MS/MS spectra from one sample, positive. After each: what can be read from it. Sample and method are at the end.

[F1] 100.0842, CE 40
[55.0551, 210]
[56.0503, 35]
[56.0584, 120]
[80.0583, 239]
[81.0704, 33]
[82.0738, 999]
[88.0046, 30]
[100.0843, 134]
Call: The ion is C6H11O+. What was isolated is the M+1 isotope of that ion. The spectrum may be mixed. Retention 0.1 min.

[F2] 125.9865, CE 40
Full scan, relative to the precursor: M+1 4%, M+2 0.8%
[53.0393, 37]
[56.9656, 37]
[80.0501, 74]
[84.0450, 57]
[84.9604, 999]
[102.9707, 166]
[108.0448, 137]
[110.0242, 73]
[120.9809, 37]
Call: Reads as calcium adduct ion (CaC3H4NO2+). Retention 0.1 min.

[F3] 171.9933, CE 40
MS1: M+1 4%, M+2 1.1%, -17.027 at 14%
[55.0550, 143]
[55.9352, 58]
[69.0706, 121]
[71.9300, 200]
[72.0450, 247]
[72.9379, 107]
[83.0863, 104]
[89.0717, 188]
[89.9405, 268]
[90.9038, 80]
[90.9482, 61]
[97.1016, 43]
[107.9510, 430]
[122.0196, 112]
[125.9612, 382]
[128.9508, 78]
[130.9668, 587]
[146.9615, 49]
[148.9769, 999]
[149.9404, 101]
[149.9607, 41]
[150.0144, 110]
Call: Likely inorganic or metal-containing ion. Retention 0.2 min.

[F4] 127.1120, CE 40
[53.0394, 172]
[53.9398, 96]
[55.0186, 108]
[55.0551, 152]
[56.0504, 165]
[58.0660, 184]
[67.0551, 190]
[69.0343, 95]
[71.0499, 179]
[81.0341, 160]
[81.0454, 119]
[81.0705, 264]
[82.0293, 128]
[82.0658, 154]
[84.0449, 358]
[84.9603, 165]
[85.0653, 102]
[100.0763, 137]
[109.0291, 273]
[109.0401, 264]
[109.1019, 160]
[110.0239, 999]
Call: The ion is C8H15O+. This scan alone may not settle the call. The spectrum may be mixed. Retention 0.2 min.

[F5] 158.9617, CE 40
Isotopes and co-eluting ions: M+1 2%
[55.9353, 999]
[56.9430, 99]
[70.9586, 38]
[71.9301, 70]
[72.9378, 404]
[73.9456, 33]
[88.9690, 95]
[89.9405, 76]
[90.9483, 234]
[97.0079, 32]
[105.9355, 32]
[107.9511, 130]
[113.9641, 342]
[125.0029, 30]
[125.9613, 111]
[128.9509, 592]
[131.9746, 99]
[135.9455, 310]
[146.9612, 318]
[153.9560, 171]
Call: Likely inorganic or metal-containing ion. Retention 0.2 min.

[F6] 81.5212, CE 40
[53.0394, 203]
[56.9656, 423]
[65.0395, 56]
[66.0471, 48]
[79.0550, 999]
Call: No confident formula. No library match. The spectrum may be mixed. Retention 0.3 min.

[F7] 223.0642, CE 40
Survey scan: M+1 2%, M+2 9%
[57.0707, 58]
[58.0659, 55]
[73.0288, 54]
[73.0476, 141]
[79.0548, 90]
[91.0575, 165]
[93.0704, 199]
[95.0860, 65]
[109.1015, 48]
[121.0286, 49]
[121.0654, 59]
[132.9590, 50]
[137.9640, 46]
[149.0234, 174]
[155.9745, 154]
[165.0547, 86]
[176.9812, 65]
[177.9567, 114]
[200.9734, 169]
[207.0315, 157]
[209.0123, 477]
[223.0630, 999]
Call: By mass alone: 121.0654 C8H9O+, 95.0860 C7H11+, 93.0704 C7H9+, 79.0548 C6H7+, 73.0288 C3H5O2+, 58.0659 C3H8N+, 57.0707 C4H9+. No confident formula. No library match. Retention 0.3 min.

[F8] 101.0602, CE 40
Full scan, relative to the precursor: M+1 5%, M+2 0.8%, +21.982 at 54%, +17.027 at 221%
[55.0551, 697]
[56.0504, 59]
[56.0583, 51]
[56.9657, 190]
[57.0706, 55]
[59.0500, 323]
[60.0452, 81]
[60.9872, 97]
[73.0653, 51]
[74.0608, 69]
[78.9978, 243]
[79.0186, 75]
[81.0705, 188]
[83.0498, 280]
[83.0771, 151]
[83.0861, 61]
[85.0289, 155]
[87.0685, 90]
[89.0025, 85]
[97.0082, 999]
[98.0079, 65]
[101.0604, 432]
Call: C5H9O2+; most likely C5H8O2 as [M+H]+. No structure assigned. Retention 0.3 min.

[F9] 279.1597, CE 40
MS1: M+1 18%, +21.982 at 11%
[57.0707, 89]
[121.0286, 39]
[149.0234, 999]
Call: C16H23O4+; most likely C16H22O4 as [M+H]+. No structure assigned. Likely class: Benzene and substituted derivatives. Retention 0.3 min.
Ranked candidates for C16H22O4 [M+H]+: 30% Dibutyl phthalate, CCCCOC(=O)c1ccccc1C(=O)OCCCC | 9% Diisobutyl phthalate, CC(C)COC(=O)c1ccccc1C(=O)OCC(C)C | 61% something else
Annotated peaks: 149.0234 = C8H5O3+ | 57.0707 = C4H9+

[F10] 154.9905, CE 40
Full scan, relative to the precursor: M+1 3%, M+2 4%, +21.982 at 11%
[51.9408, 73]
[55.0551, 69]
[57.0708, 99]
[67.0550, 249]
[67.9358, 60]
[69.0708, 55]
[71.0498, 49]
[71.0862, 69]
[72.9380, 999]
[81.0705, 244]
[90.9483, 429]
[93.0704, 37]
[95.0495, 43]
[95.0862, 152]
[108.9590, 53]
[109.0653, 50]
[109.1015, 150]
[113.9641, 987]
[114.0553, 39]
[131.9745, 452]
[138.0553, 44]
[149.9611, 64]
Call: Reads as iron adduct ion (FeC4H7N2O+). Retention 0.3 min.

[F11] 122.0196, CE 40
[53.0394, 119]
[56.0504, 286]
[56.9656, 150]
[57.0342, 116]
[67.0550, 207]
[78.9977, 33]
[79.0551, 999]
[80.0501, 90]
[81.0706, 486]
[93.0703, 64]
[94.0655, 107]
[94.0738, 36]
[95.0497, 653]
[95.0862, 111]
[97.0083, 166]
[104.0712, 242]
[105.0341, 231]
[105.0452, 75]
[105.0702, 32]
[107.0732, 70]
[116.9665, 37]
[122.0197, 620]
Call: No confident formula. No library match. The spectrum may be mixed. Retention 0.3 min.

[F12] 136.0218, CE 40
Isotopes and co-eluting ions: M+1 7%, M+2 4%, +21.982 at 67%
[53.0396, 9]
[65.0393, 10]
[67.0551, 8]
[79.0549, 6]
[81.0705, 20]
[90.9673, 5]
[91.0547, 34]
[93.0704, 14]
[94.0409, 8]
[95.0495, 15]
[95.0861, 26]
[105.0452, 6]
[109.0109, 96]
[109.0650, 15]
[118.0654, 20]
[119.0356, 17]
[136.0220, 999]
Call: The ion is C7H6NS+. Retention 0.3 min.

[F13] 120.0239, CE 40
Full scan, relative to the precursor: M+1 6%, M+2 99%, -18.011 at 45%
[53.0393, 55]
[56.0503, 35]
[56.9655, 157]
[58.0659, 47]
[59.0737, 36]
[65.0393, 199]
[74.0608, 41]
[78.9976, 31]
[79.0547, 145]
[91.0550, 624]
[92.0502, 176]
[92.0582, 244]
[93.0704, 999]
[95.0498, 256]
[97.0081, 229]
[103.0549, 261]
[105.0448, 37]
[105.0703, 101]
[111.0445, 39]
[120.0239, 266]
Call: No confident formula. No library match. Retention 0.3 min.

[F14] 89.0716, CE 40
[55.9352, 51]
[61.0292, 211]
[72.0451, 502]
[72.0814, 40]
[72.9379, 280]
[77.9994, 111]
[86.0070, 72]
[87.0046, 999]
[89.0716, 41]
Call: Losses from the precursor: NH3 to 72.0451. By mass alone: 72.0451 C3H6NO+. No confident formula. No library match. The spectrum may be mixed. Retention 0.3 min.

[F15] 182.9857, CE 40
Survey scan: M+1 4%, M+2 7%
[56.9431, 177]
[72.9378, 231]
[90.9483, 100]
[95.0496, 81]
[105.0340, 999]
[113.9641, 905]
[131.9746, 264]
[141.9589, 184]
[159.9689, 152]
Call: Likely inorganic or metal-containing ion. Retention 0.4 min.

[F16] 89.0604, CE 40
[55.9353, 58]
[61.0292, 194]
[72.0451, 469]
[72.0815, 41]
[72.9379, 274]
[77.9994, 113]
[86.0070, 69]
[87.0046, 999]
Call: By mass alone: 61.0292 C2H5O2+. No confident formula. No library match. The spectrum may be mixed. Retention 0.5 min.

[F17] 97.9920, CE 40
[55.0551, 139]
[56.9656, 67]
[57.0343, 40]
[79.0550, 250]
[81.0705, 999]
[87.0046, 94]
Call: No confident formula. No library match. The spectrum may be mixed. Retention 0.5 min.

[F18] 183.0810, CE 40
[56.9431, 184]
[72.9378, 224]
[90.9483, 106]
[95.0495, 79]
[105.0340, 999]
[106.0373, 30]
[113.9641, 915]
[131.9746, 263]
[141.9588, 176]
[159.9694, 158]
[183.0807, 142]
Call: [M+H]+ of C13H10O; probably Benzophenone, O=C(c1ccccc1)c1ccccc1 or a near isomer. Some main peaks are unassigned, so the spectrum may be mixed. The spectrum may be mixed. Retention 0.5 min.

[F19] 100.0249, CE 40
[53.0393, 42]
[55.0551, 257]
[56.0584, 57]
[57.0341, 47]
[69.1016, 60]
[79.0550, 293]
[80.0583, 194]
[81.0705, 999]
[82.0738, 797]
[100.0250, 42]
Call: No confident formula. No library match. The spectrum may be mixed. Retention 0.6 min.

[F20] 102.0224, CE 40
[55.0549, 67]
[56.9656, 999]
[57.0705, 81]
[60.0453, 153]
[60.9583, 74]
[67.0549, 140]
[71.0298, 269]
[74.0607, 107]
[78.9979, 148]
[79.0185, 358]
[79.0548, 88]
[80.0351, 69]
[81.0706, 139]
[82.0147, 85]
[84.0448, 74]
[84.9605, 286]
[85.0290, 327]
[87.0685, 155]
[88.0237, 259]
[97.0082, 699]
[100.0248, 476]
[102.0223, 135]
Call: Losses from the precursor: C2H7N to 56.9656. By mass alone: 67.0549 C5H7+, 55.0549 C4H7+. No confident formula. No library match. The spectrum may be mixed. Retention 0.6 min.

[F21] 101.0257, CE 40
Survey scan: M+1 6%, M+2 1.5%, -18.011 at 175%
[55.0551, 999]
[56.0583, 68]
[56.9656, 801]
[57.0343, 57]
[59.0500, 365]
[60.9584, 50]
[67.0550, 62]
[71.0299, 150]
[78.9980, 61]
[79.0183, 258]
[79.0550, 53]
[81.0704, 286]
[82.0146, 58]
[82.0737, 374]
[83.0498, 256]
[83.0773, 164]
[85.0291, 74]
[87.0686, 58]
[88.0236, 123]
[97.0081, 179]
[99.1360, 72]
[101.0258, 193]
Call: By mass alone: 85.0291 C4H5O2+, 57.0343 C3H5O+. No confident formula. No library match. Retention 0.6 min.

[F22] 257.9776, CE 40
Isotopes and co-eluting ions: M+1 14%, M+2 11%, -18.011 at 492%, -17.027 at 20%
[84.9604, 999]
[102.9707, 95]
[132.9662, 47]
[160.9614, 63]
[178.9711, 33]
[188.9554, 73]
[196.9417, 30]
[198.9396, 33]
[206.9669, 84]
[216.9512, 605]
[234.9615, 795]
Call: Likely inorganic or metal-containing ion. Retention 0.6 min.

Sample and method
Organism or sample type: Mus musculus
Acquired on: ABI Sciex 5600 TripleTOF
Material: Feces
Treatment: ovariectomy plus saline injection
Run details: sample source: feces; chromatography: Reversed phase; ACQUITY UPLC BEH C18 (100 x 2.1mm,1.7um)
Project: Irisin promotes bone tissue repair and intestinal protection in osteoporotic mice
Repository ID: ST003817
